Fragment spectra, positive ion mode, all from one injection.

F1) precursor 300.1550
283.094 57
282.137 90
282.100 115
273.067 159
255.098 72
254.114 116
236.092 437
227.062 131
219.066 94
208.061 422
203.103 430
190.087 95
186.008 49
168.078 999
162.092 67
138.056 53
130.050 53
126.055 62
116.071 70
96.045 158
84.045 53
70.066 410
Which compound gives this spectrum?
Ranked ion formulas (unconfirmed): C13H22N3O5+ 0.48. Losses from the precursor: C2H6O to 254.114. Small ions: 168.078 C7H10N3O2+, 138.056 C7H8NO2+, 130.050 C5H8NO3+, 126.055 C6H8NO2+, 116.071 C5H10NO2+, 96.045 C5H6NO+, 84.045 C4H6NO+, 70.066 C4H8N+. Retention 179 s.

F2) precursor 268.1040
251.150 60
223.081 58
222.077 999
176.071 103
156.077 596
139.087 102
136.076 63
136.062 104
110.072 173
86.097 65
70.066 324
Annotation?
Ion C10H14N5O4+, likely [M+H]+ of C10H13N5O4; structure open. (p = 0.78). Retention 180 s.
Peak assignments: m/z 156.077 C6H10N3O2+; m/z 139.087 C7H11N2O+; m/z 136.076 C8H10NO+; m/z 136.062 C5H6N5+; m/z 110.072 C5H8N3+; m/z 70.066 C4H8N+

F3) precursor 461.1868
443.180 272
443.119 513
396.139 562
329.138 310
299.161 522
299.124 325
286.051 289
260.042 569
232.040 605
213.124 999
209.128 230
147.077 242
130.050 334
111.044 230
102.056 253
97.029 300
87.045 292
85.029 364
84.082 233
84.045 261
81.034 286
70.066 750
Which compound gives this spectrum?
Ion C18H29N4O10+, likely [M+H]+ of C18H28N4O10; structure open. This scan alone may not settle the call. (p = 0.77). Retention 182 s.
Peak assignments: m/z 443.180 C18H27N4O9+ (H2O lost); m/z 329.138 C17H19N3O4+•; m/z 299.161 C14H23N2O5+; m/z 299.124 C13H19N2O6+; m/z 260.042 C9H10NO8+; m/z 213.124 C10H17N2O3+; m/z 209.128 C11H17N2O2+; m/z 147.077 C5H11N2O3+; m/z 130.050 C5H8NO3+; m/z 111.044 C6H7O2+; m/z 102.056 C4H8NO2+; m/z 97.029 C5H5O2+; m/z 87.045 C4H7O2+; m/z 85.029 C4H5O2+; m/z 84.082 C5H10N+; m/z 84.045 C4H6NO+; m/z 81.034 C5H5O+; m/z 70.066 C4H8N+

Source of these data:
Source given for the study: cereal vinegar sediment (food)
Instrument: Q Exactive HF-X
Material: cereal vinegar sediment
Extract: 80% methanol
Method: positive mode, HSS T3, Q Exactive HF-X
Study: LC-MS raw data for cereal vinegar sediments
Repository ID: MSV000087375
